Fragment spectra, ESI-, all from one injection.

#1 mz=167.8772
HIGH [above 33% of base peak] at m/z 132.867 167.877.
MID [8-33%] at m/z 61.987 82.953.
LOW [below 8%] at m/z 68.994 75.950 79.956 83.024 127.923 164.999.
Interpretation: Likely inorganic or metal-containing ion. Confidence 0.80. The spectrum may be mixed. tR 803 s. CE 30.

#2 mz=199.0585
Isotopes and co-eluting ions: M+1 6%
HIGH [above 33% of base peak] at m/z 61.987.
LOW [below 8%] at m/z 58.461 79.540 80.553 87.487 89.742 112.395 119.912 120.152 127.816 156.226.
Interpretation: Ion formula probably C5H7N6O3-. Confidence 0.50. tR 769 s. CE 30.

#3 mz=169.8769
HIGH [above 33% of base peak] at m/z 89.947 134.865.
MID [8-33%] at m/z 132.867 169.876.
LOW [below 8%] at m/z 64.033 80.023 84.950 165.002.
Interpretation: Likely inorganic or metal-containing ion. Confidence 0.80. The spectrum may be mixed. tR 796 s. CE 30.

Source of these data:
Mass spectrometer: Thermo Q Exactive Orbitrap
Run type: pooled QC
Method: negative mode, reversed phase
This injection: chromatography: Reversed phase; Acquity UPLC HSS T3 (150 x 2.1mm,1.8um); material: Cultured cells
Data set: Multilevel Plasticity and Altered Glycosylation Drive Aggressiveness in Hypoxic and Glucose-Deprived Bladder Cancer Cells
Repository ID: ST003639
